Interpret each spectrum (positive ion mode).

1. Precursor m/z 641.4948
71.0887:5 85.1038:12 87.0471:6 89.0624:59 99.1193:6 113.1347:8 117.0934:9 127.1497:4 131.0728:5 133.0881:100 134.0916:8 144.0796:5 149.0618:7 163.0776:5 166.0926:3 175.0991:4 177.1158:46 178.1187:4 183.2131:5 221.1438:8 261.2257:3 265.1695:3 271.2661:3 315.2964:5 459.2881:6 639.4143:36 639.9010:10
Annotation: Small ions: 117.0934 C6H13O2+, 113.1347 C8H17+. RT 436 s.

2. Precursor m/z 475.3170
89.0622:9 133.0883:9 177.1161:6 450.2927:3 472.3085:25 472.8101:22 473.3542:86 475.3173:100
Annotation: Tentative composition C27H43N2O5+. This spectrum alone may not be enough to confirm it. Much of the strong signal is not assigned to this ion. RT 434 s.

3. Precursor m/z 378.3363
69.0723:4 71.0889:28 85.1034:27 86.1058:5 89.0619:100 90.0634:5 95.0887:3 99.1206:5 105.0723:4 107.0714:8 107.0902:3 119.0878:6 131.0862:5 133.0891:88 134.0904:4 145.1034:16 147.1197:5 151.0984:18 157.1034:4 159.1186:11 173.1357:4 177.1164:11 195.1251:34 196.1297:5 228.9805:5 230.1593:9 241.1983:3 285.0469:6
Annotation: Small ions: 89.0619 C4H9O2+, 85.1034 C6H13+. RT 452 s.

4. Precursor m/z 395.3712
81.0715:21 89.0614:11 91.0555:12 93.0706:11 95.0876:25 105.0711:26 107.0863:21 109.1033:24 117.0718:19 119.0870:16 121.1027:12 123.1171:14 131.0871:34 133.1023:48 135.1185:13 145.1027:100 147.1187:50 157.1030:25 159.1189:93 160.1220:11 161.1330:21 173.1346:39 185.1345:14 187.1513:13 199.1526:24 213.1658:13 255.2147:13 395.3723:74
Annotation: C29H47+; most likely C29H50O2 as [M+H-2H2O]+. No structure assigned. RT 467 s.
Assigned peaks: 395.3723: C29H47+ precursor | 255.2147: C19H27+ | 213.1658: C16H21+ | 185.1345: C14H17+ | 173.1346: C13H17+ | 161.1330: C12H17+ | 159.1189: C12H15+ | 157.1030: C12H13+ | 147.1187: C11H15+ | 145.1027: C11H13+ | 135.1185: C10H15+ | 133.1023: C10H13+ | 131.0871: C10H11+ | 123.1171: C9H15+ | 121.1027: C9H13+ | 119.0870: C9H11+ | 117.0718: C9H9+ | 109.1033: C8H13+ | 107.0863: C8H11+ | 105.0711: C8H9+ | 95.0876: C7H11+ | 93.0706: C7H9+ | 91.0555: C7H7+ | 81.0715: C6H9+

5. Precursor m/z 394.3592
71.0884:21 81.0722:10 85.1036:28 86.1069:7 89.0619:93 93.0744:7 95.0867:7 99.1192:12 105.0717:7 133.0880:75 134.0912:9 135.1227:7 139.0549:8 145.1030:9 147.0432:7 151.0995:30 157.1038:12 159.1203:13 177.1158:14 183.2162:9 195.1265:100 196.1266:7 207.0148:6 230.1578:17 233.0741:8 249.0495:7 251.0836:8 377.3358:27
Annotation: The ion is C21H48NO5+. A better scan would help confirm this. RT 452 s.

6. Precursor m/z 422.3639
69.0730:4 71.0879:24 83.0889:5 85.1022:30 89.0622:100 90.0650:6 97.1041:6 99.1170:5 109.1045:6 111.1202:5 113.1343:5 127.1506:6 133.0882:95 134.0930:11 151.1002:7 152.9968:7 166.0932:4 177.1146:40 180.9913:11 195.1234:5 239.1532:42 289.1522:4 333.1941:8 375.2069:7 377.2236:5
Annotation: Small ions: 127.1506 C9H19+, 113.1343 C8H17+, 99.1170 C7H15+, 85.1022 C6H13+. RT 444 s.

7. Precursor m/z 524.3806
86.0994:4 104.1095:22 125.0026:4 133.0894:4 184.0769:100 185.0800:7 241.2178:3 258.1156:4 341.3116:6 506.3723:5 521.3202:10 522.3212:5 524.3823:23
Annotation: Tentative formulas, best first: C26H54NO9+, score 0.71. If right, neutral C26H53NO9, [M+H]+. If C26H54NO9+: assigned ions: 506.3723 C26H52NO8+, 184.0769 C12H10NO+. RT 430 s.

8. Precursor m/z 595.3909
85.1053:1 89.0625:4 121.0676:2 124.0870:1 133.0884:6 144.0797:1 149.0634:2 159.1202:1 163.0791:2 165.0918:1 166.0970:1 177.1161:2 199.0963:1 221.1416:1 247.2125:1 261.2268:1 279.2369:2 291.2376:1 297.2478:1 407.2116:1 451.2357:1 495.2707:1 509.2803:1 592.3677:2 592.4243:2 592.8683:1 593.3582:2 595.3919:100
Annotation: Tentative composition C31H56NaO9+. This ion alone may not settle the call. RT 430 s.

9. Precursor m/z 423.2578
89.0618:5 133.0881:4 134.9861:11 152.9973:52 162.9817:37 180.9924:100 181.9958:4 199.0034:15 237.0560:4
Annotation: Tentative composition C20H40O7P+. A better scan would help confirm this. RT 453 s.
Assigned peaks: 237.0560: C8H14O6P+ | 180.9924: C4H6O6P+ | 162.9817: C4H4O5P+ | 152.9973: C3H6O5P+ | 134.9861: C3H4O4P+ | 133.0881: C6H13O3+ | 89.0618: C4H9O2+
Candidates for C20H39O7P [M+H]+, with the chance of each: dibutyl 2-dibutoxyphosphorylbutanedioate, CCCCOC(=O)CC(C(=O)OCCCC)P(=O)(OCCCC)OCCCC, p=0.33 | none of these, p=0.67

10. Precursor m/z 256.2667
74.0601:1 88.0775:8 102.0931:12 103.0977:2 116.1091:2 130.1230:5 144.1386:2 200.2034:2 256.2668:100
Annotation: [M+H]+ of C16H33NO; probably Palmitamide, CCCCCCCCCCCCCCCC(N)=O or a near isomer. Class: Fatty Acyls. RT 468 s.
Assigned peaks: 256.2668: C16H34NO+ precursor | 200.2034: C12H26NO+ (loss of C4H8) | 144.1386: C8H18NO+ | 130.1230: C7H16NO+ | 116.1091: C6H14NO+ | 102.0931: C5H12NO+ | 88.0775: C4H10NO+ | 74.0601: C3H8NO+
Candidates for C16H33NO [M+H]+, with the chance of each: Palmitamide, CCCCCCCCCCCCCCCC(N)=O, p=0.74 | none of these, p=0.26

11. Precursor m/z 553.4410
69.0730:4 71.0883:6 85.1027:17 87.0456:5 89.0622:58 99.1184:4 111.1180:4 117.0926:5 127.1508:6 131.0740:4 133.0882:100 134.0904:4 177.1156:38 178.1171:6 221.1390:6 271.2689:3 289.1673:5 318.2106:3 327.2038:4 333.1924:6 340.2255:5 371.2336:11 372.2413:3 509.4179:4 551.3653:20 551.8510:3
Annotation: Tentative composition C28H61N2O8+. This ion alone may not settle the call. RT 439 s.
Assigned peaks: 509.4179: C26H57N2O7+ (loss of C2H4O) | 327.2038: C14H31O8+ | 289.1673: C14H25O6+ | 117.0926: C6H13O2+ | 87.0456: C4H7O2+ | 85.1027: C6H13+

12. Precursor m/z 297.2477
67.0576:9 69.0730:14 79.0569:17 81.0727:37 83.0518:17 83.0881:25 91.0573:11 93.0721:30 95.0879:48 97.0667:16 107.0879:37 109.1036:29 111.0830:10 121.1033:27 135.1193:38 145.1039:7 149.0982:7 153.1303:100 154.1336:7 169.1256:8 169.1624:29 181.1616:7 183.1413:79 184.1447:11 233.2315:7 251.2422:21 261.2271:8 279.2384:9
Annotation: Mass differences fit CH2O2 to 251.2422. Small ions: 135.1193 C10H15+, 121.1033 C9H13+, 107.0879 C8H11+, 95.0879 C7H11+, 93.0721 C7H9+. RT 427 s.

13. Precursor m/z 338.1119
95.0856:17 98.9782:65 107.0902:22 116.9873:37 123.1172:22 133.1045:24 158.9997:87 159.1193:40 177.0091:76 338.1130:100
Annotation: Tentative formulas, best first: C16H21ClN3OS+, score 0.19. RT 469 s.

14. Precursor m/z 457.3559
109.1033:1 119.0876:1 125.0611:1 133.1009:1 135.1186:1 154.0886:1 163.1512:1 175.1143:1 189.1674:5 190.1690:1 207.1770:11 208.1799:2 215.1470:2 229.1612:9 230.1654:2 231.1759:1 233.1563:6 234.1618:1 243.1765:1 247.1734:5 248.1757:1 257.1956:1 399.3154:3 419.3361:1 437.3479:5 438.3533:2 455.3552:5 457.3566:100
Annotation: Tentative composition C24H50NaO6+. This ion alone may not settle the call. RT 457 s.

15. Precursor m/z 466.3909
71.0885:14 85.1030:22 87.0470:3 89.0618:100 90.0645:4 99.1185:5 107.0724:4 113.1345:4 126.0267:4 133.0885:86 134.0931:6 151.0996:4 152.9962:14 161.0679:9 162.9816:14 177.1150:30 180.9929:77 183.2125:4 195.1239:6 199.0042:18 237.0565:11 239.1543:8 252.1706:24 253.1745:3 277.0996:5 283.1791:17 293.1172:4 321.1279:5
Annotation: Small ions: 89.0618 C4H9O2+, 85.1030 C6H13+. RT 451 s.

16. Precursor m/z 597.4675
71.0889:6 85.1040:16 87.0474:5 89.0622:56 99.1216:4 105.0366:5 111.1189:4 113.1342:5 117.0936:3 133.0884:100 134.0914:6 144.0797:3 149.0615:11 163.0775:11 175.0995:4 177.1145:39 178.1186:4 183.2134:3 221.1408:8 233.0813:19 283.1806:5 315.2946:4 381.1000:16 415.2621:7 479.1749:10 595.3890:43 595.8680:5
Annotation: C31H65O10+; most likely C31H64O10 as [M+H]+. No structure assigned. A better scan would help confirm this. RT 436 s.
Assigned peaks: 315.2946: C19H39O3+ | 221.1408: C10H21O5+ | 177.1145: C8H17O4+ | 163.0775: C10H11O2+ | 149.0615: C9H9O2+ | 133.0884: C6H13O3+ | 113.1342: C8H17+
Candidates for C31H64O10 [M+H]+, with the chance of each: CCCCCCCCCCCCCOCCOCCOCCOCCOCCOCCOCCOCCOCCO, p=0.19 | CC(C)CCCCCCCCCCOCCOCCOCCOCCOCCOCCOCCOCCOCCO, p=0.03 | none of these, p=0.78

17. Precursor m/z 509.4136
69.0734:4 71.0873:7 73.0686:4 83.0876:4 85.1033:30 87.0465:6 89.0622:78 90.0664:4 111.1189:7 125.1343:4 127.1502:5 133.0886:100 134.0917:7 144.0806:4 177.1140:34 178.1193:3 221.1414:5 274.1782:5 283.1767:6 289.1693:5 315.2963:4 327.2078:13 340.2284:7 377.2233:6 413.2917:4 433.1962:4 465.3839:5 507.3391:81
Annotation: Tentative composition C27H57O8+. Much of the strong signal is not assigned to this ion. RT 438 s.

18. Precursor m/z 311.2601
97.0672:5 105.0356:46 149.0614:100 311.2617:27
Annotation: Tentative composition C19H35O3+. This ion alone may not settle the call. Much of the strong signal is not assigned to this ion. RT 462 s.

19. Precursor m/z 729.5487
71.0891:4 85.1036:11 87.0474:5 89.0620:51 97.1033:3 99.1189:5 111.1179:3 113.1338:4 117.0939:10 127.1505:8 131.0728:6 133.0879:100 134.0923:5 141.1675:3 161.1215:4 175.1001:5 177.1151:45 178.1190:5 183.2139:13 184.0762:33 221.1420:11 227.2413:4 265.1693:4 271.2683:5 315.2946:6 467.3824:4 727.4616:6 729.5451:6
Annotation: Small ions: 127.1505 C9H19+, 89.0620 C4H9O2+. RT 440 s.

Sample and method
Organism or sample type: Homo sapiens
MS platform: maXis
Preparation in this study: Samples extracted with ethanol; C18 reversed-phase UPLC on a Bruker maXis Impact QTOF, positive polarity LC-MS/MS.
Material: feces
Method: C18 RP-UPLC maXis Impact positive mode
Clinical group: healthy late preterm infant
MassIVE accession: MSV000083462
